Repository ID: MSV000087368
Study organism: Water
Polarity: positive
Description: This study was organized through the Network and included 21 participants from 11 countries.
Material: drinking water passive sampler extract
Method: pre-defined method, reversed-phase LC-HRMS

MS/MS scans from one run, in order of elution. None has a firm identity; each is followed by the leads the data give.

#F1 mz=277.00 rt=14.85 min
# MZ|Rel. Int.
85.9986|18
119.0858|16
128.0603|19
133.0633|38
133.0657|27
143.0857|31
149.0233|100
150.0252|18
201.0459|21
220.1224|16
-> No formula scored well. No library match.

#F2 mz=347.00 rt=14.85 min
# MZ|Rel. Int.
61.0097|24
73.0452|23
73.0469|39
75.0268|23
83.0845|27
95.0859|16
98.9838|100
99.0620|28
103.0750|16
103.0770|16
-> Small ions: 103.0750 C5H11O2+, 95.0859 C7H11+. No formula scored well. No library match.

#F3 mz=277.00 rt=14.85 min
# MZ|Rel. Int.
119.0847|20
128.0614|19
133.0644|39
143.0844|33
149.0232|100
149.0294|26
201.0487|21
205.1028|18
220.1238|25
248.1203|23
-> Small ions: 149.0232 C8H5O3+. No formula scored well. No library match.

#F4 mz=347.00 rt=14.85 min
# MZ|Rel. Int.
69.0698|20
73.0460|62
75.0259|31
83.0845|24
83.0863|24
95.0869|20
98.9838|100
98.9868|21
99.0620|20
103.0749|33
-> Small ions: 69.0698 C5H9+. No formula scored well. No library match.

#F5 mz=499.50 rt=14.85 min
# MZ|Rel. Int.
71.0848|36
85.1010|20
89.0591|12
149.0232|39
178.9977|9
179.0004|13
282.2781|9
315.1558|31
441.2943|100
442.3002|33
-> Small ions: 149.0232 C8H5O3+, 85.1010 C6H13+. No formula scored well. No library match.

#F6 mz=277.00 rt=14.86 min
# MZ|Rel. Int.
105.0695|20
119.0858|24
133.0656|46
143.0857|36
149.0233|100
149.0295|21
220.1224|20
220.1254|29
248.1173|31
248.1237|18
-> No formula scored well. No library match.

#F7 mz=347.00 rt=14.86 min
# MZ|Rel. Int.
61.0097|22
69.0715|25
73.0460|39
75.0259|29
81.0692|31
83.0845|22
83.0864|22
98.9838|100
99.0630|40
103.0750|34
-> Small ions: 103.0750 C5H11O2+. No formula scored well. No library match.

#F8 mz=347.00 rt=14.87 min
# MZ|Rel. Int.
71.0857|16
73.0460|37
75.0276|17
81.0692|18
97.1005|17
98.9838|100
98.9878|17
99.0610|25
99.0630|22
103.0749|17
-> Small ions: 71.0857 C5H11+. No formula scored well. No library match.
